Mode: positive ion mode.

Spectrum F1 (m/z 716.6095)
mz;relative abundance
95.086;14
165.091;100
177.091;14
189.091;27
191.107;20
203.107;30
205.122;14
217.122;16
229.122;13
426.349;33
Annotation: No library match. Formula: undetermined. By mass alone: 95.086 C7H11+. Retention time: 598 s.

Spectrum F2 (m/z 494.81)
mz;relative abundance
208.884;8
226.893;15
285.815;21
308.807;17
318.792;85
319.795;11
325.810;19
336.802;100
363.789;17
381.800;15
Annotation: Likely inorganic or metal-containing ion. Estimated probability 0.80. Retention time: 594 s.

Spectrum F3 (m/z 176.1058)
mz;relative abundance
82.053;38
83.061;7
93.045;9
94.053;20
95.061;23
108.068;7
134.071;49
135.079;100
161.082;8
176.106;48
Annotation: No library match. Formula: undetermined. By mass alone: 134.071 C7H8N3+. Retention time: 591 s.

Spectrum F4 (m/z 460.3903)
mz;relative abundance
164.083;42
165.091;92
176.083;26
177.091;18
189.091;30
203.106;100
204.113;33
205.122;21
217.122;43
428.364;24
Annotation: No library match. Formula: undetermined. Retention time: 587 s.

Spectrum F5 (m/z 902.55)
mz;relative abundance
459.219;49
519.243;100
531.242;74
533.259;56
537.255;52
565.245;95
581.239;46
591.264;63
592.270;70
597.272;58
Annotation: Tentative composition C55H73N4O7+. What was isolated is the M+1 isotope of that ion. Estimated probability 0.66. Retention time: 605 s.

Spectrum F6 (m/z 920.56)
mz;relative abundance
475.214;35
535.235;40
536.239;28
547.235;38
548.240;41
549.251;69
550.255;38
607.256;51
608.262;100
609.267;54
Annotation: Likely formula C55H74N4O8 ([M+H]+, ion C55H75N4O8+). What was isolated is the M+1 isotope of that ion. Estimated probability 0.74. Retention time: 605 s.

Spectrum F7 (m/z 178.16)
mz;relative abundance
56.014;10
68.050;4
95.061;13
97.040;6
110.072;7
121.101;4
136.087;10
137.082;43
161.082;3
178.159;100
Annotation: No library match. Formula: undetermined. By mass alone: 68.050 C4H6N+. Retention time: 616 s.

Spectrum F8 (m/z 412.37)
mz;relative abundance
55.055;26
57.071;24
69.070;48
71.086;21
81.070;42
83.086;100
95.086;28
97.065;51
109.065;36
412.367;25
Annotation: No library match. Formula: undetermined. By mass alone: 109.065 C7H9O+, 97.065 C6H9O+, 95.086 C7H11+, 83.086 C6H11+, 81.070 C6H9+, 71.086 C5H11+, 69.070 C5H9+, 57.071 C4H9+, 55.055 C4H7+. Retention time: 584 s.

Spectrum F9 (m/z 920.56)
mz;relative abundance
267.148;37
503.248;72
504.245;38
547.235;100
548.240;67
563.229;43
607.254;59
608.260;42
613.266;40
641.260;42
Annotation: Tentative composition C55H75N4O8+. What was isolated is the M+1 isotope of that ion. Estimated probability 0.68. Retention time: 574 s.

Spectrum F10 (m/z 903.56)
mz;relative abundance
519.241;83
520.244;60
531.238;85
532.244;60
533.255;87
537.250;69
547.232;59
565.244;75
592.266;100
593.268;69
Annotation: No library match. Formula: undetermined. Retention time: 610 s.

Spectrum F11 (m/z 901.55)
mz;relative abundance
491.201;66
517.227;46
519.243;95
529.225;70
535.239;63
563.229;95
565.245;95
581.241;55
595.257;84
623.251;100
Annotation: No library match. Formula: undetermined. Retention time: 599 s.

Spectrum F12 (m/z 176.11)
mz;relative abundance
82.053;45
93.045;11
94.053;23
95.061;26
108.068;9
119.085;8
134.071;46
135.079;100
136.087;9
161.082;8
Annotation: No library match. Formula: undetermined. Retention time: 580 s.

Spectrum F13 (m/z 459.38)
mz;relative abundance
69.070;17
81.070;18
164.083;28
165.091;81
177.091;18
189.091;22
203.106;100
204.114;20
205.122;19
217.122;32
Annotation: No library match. Formula: undetermined. By mass alone: 81.070 C6H9+, 69.070 C5H9+. Retention time: 588 s.

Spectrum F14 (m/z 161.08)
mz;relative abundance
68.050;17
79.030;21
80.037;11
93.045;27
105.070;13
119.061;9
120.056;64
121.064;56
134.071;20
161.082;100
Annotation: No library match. Formula: undetermined. By mass alone: 93.045 C5H5N2+, 79.030 C4H3N2+, 68.050 C4H6N+. Retention time: 580 s.

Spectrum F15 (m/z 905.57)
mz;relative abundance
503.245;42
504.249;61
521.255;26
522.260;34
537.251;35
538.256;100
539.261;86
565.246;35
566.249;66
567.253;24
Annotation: Tentatively C=Cc1c(C)c2cc3nc(c4c5nc(cc6[nH]c(cc1[nH]2)c(C)c6CC)C(C)=C5C(=O)OC4(O)C(=O)OC)C(CCC(=O)OCC=C(C)CCCC(C)CCCC(C)CCCC(C)C)C3C or a related isomer (C55H74N4O7, [M+H]+). Likely class: Tetrapyrroles and derivatives. What was isolated is the M+2 isotope of that ion. Estimated probability 0.53. Retention time: 574 s.

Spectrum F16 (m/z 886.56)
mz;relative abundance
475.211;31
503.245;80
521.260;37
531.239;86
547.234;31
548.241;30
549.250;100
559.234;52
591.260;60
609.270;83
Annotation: Tentative composition C55H73N4O6+. What was isolated is the M+1 isotope of that ion. Estimated probability 0.53. Retention time: 607 s.

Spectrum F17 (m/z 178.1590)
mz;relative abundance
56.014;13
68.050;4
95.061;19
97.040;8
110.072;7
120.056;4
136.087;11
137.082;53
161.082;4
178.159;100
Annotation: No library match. Formula: undetermined. By mass alone: 68.050 C4H6N+. Retention time: 588 s.

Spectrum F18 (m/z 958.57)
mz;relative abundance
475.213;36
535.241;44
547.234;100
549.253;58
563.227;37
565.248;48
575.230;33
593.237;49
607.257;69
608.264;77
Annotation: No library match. Formula: undetermined. Retention time: 601 s.

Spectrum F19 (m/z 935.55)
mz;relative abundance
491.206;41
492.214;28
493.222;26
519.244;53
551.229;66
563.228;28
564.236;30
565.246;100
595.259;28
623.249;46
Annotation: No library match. Formula: undetermined. Retention time: 599 s.

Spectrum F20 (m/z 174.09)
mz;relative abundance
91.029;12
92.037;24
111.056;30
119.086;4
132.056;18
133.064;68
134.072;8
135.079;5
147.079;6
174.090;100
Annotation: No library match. Formula: undetermined. By mass alone: 132.056 C7H6N3+, 119.086 C9H11+. Retention time: 581 s.

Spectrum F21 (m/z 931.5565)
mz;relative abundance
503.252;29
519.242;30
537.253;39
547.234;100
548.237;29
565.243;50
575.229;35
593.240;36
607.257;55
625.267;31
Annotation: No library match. Formula: undetermined. Retention time: 610 s.

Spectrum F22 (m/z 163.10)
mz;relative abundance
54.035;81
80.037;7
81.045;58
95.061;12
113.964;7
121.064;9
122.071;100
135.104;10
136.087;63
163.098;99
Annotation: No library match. Formula: undetermined. By mass alone: 95.061 C5H7N2+, 81.045 C4H5N2+, 54.035 C3H4N+. Retention time: 588 s.

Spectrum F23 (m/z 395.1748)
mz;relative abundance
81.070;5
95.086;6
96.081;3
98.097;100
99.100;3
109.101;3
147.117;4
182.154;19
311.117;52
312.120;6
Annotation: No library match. Formula: undetermined. By mass alone: 98.097 C6H12N+, 95.086 C7H11+. Retention time: 594 s.

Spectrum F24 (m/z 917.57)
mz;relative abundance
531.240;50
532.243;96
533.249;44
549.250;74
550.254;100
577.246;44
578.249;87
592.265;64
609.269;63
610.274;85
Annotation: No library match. Formula: undetermined. Retention time: 605 s.

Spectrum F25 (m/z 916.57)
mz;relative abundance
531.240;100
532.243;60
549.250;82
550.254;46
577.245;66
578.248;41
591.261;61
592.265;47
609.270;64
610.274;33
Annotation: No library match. Formula: undetermined. Retention time: 603 s.

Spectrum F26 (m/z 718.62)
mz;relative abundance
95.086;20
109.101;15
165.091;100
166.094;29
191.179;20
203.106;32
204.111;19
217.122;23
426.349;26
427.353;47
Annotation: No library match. Formula: undetermined. By mass alone: 109.101 C8H13+, 95.086 C7H11+. Retention time: 584 s.

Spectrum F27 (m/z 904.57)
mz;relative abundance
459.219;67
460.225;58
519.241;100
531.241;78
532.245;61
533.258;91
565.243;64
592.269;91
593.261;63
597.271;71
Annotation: Tentative composition C55H75N4O7+. What was isolated is the M+1 isotope of that ion. Estimated probability 0.68. Retention time: 602 s.

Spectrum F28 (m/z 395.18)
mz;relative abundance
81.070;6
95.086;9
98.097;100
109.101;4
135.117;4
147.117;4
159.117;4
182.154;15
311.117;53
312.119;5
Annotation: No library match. Formula: undetermined. By mass alone: 98.097 C6H12N+, 95.086 C7H11+, 81.070 C6H9+. Retention time: 580 s.

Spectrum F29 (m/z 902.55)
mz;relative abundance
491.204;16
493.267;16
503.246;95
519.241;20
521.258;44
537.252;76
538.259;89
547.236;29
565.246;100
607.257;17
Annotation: Tentative composition C55H73N4O7+. What was isolated is the M+1 isotope of that ion. Estimated probability 0.68. Retention time: 574 s.

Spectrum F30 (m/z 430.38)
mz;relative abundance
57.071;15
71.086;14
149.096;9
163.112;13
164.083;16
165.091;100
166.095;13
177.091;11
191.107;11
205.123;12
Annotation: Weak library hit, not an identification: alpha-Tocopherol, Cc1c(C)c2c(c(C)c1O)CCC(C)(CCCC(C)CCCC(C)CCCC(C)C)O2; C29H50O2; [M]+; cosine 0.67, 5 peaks. Formula: undetermined. By mass alone: 71.086 C5H11+, 57.071 C4H9+. Retention time: 579 s.

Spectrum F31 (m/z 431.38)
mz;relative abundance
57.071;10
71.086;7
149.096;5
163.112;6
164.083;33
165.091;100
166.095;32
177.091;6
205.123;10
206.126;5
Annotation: Tentative composition C29H49O2+. What was isolated is the M+2 isotope of that ion. Estimated probability 0.52. Retention time: 577 s.

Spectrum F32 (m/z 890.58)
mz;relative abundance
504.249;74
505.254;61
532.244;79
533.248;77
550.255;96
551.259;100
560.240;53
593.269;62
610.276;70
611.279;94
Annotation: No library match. Formula: undetermined. Retention time: 611 s.

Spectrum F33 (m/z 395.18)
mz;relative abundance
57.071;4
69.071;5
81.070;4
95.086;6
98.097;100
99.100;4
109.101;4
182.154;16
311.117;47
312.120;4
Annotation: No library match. Formula: undetermined. By mass alone: 98.097 C6H12N+, 95.086 C7H11+, 69.071 C5H9+. Retention time: 613 s.

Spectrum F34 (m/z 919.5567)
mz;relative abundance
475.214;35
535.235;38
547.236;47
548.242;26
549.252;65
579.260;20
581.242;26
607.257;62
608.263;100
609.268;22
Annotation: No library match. Formula: undetermined. Retention time: 609 s.

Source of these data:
Organism: Euphorbiaceae
Mass spectrometer: Q-Exactive Plus
Preparation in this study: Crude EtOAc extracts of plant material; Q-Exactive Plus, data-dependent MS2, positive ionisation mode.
Extract: ethyl acetate
Material: plant crude extract
Method: Q-Exactive Plus, ddMS2, positive mode
Setting: New Caledonia
Study: New Caledonian Euphorbiaceae part1
Tags: euphorbiaceae, new-caledonia
